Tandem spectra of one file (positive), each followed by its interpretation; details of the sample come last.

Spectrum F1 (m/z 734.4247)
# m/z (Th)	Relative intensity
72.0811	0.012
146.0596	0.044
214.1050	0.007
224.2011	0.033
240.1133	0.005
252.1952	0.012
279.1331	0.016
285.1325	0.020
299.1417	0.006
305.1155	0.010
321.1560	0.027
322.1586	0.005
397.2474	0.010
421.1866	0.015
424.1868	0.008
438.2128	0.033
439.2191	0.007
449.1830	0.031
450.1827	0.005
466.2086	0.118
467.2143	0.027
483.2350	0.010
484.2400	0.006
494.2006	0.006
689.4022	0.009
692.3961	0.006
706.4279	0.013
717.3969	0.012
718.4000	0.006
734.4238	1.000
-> Mass differences fit CO to 706.4279. Low-mass fragments fit 72.0811 C4H10N+. No formula scored well. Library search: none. Retention time: 363 s.

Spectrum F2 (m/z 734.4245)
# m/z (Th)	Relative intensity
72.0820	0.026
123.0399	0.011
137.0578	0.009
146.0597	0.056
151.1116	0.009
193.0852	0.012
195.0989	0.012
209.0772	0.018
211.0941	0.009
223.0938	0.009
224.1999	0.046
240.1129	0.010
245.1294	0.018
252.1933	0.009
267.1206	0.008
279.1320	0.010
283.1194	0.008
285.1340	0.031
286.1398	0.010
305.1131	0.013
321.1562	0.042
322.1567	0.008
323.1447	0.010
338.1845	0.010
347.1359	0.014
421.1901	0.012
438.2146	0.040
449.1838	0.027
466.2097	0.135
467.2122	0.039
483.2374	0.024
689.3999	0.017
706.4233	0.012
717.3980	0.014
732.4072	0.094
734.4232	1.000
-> Mass differences fit NH3 to 717.3980, CH3NO to 689.3999. Low-mass fragments fit 151.1116 C10H15O+. No formula scored well. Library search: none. Retention time: 364 s.

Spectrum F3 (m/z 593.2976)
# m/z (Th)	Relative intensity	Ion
118.0650	0.169	C8H8N+
119.0698	0.051
120.0807	0.112	C8H10N+
136.0752	0.100	C8H10NO+
146.0596	1.000	C9H8NO+
147.0617	0.109
151.1124	0.064	C10H15O+
175.0867	0.066	C10H11N2O+
177.1024	0.075	C10H13N2O+
182.0810	0.080	C9H12NO3+
182.1545	0.410	C11H20NO+
193.0936	0.054	C5H13N4O4+
203.0813	0.504	C11H11N2O2+
210.1482	0.211	C12H20NO2+
219.0772	0.109
223.0746	0.053	C15H11O2+
236.1077	0.204	C16H14NO+
237.1106	0.073
239.1026	0.054	C11H15N2O4+
264.1012	0.061	C17H14NO2+
265.0847	0.174	C17H13O3+
266.0890	0.058
281.1293	0.049
282.1113	0.274	C17H16NO3+
283.1121	0.046
293.1276	0.110	C18H17N2O2+
294.1306	0.048
327.1331	0.148	C18H19N2O4+
328.1375	0.049
339.1374	0.120	C24H19O2+
355.2007	0.070	C21H27N2O3+
356.1628	0.043	C24H22NO2+
384.1548	0.055	C20H22N3O5+
-> Tentative composition C32H41N4O7+. Confidence 0.87. Retention time: 367 s.

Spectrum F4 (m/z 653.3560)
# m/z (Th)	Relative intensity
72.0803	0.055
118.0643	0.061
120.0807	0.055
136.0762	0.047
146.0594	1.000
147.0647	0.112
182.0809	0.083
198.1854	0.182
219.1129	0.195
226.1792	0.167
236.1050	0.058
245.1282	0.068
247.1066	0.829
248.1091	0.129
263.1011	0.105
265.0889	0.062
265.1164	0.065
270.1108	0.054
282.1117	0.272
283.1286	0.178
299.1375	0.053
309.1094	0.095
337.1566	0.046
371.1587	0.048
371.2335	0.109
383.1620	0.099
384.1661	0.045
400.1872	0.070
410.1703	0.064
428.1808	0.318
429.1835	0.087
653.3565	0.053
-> Low-mass fragments fit 120.0807 C8H10N+, 118.0643 C8H8N+, 72.0803 C4H10N+. No formula scored well. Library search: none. Retention time: 367 s.

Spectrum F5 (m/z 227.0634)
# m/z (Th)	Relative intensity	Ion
80.0497	0.017	C5H6N+
92.0499	0.042	C6H6N+
93.0541	0.021
104.0486	0.013	C7H6N+
109.0100	0.038	C6H5S+
118.0527	0.012
124.0212	0.266	C6H6NS+
135.0153	0.012
149.0163	0.098	C7H5N2S+
150.0238	0.041	C7H6N2S+•
194.0824	0.048
200.0517	0.025	C12H10NS+
227.0631	1.000	precursor
-> [M+H]+ of C13H10N2S; best candidate, uncertain: N-phenyl-1,3-benzothiazol-2-amine, c1ccc(Nc2nc3ccccc3s2)cc1. Likely class: Benzothiazoles. Confidence 0.56. Retention time: 369 s.
Candidates for C13H10N2S [M+H]+, with the chance of each: N-phenyl-1,3-benzothiazol-2-amine, c1ccc(Nc2nc3ccccc3s2)cc1, p=0.56; something else, p=0.44

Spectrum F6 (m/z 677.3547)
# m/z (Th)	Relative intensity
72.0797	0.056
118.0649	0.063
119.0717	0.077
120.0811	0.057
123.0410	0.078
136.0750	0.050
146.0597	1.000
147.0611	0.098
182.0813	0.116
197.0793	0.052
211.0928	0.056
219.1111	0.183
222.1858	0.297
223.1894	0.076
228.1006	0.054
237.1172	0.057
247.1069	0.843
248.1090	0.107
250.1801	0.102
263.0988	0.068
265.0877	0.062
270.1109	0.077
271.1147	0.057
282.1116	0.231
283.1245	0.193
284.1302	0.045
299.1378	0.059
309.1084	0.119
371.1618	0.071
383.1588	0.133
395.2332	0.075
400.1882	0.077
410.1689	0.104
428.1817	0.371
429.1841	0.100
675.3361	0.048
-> Low-mass fragments fit 120.0811 C8H10N+, 118.0649 C8H8N+. No formula scored well. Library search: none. Retention time: 372 s.

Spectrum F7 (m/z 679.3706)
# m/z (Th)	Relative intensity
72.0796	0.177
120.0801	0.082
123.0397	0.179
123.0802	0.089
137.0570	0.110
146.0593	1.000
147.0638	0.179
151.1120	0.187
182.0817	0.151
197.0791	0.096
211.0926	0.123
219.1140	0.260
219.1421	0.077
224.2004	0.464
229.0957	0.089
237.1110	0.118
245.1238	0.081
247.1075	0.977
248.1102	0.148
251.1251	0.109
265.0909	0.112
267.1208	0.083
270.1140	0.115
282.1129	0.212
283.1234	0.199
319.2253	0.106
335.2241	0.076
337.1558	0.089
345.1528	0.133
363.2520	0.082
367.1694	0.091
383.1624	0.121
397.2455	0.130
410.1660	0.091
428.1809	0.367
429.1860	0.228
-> Low-mass fragments fit 151.1120 C10H15O+, 123.0802 C8H11O+, 120.0801 C8H10N+. No formula scored well. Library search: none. Retention time: 390 s.

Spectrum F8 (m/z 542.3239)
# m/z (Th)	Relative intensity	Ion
86.0967	0.054	C5H12N+
104.1070	0.210	C5H14NO+
105.1099	0.085
123.0423	0.112
125.0020	0.042
137.0552	0.041
139.0059	0.048
146.9822	0.131
166.0621	0.040	C5H13NO3P+
177.0863	0.047
179.0676	0.060
181.0821	0.086
184.0723	1.000	C5H15NO4P+
185.0760	0.048
193.0851	0.040	C11H13O3+
195.0964	0.043
197.0788	0.090
207.9970	0.042
209.0767	0.069
223.0934	0.073
237.1111	0.078	C13H17O4+
255.1240	0.055
267.1213	0.048
297.1353	0.060
325.1371	0.045
351.1750	0.052
481.2301	0.234
542.3195	0.127	precursor
-> Likely the lipid LPC 20:5 (C28H48NO7P, [M+H]+). This scan alone may not settle the call. Confidence 0.77. Retention time: 394 s.

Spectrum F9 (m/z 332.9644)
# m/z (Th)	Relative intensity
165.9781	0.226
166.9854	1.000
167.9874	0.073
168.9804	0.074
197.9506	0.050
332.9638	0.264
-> Reads as inorganic or metal-containing ion. This scan alone may not settle the call. Confidence 0.78. Retention time: 395 s.

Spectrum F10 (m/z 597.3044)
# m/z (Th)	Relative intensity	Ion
109.1010	0.043	C8H13+
155.0098	0.130	C3H8O5P+
173.0195	0.045
263.2385	0.056
337.2734	1.000	C21H37O3+
338.2776	0.206
-> A weak lead: LPI 18:2, C27H49O12P, [M+H]+. Confidence 0.67. Retention time: 396 s.

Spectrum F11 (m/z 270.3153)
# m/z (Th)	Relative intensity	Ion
102.1271	0.031	C6H16N+
184.2047	0.033	C12H26N+
186.2215	0.301	C12H28N+
187.2242	0.050
270.3156	1.000	precursor
-> Ion formula C18H40N+; adduct and structure open. This scan alone may not settle the call. Confidence 0.96. Retention time: 405 s.

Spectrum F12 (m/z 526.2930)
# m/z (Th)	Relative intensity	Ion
119.0856	0.042	C9H11+
120.9651	0.091
123.0420	0.053
184.0733	0.060	C5H15NO4P+
195.0015	0.096
361.2737	0.085	C23H37O3+
383.2555	0.063
385.2720	0.137	C25H37O3+
386.2769	0.053
401.2677	0.074	C25H37O4+
463.2225	0.147	C25H36O6P+
481.2329	1.000	C25H38O7P+
482.2363	0.267
483.2386	0.058
524.2736	0.103
-> Ion formula C27H45NO7P+; adduct and structure open. Likely class: Glycerophospholipids. This scan alone may not settle the call. Confidence 0.98. Retention time: 407 s.

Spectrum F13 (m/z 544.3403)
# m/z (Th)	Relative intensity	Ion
86.0967	0.051	C5H12N+
104.1069	0.273	C5H14NO+
124.9990	0.054	C2H6O4P+
184.0729	1.000	C5H15NO4P+
185.0766	0.065
483.2474	0.175
484.2508	0.049
544.3403	0.152	precursor
-> Likely the lipid LPC 20:4 (C28H50NO7P, [M+H]+). Confidence 0.73. Retention time: 411 s.

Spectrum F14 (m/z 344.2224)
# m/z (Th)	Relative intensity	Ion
86.0968	0.113	C5H12N+
95.0853	0.047	C7H11+
107.0862	0.042	C8H11+
112.0747	0.074	C6H10NO+
121.0994	0.060
123.0406	0.100
133.0643	0.041	C9H9O+
135.0436	1.000	C8H7O2+
136.0479	0.130
161.0589	0.054	C10H9O2+
168.1393	0.046
222.1846	0.071	C14H24NO+
223.1889	0.049
344.2228	0.291	precursor
-> [M+H]+ of C21H29NO3; best candidate, uncertain: Piperolein B, O=C(CCCCCCC=Cc1ccc2c(c1)OCO2)N1CCCCC1. Likely class: Benzodioxoles. This scan alone may not settle the call. Confidence 0.54. Retention time: 442 s.
Candidates for C21H29NO3 [M+H]+, with the chance of each: Piperolein B, O=C(CCCCCCC=Cc1ccc2c(c1)OCO2)N1CCCCC1, p=0.54; something else, p=0.46

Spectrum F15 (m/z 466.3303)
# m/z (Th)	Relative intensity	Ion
89.0591	0.061
123.0445	0.082
133.0868	0.050
155.0094	0.051	C3H8O5P+
177.1112	0.041
179.0666	0.050
235.1338	0.060
237.1145	0.056
294.3159	1.000	C20H40N+
295.3211	0.295
312.3257	0.323	C20H42NO+
313.3322	0.077
392.2935	0.050	C20H43NO4P+
448.3185	0.070	C23H47NO5P+
463.3044	0.594
464.3084	0.266
466.3313	0.082	precursor
-> Ion C23H49NO6P+, likely [M+H]+ of C23H48NO6P; structure open. Likely class: Glycerophospholipids. Confidence 0.89. Retention time: 467 s.
Candidates for C23H48NO6P [M+H]+, with the chance of each: CCCCCCCCC=CCCCCCCCCNCCOP(=O)(O)OCC(O)CO (in silico), p=0.09; something else, p=0.91

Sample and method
Source given for the study: food metagenome
MS platform: maXis
Study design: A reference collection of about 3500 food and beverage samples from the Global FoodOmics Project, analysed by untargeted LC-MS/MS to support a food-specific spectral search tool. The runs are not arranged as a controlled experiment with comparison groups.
Sample metadata: extract: ethanol; material: food and beverage; method: C18 RP-UHPLC, Bruker maXis Impact Q-TOF, positive mode LC-MS/MS
Dataset: Global Foodomics dataset 3500
Keywords: food
MassIVE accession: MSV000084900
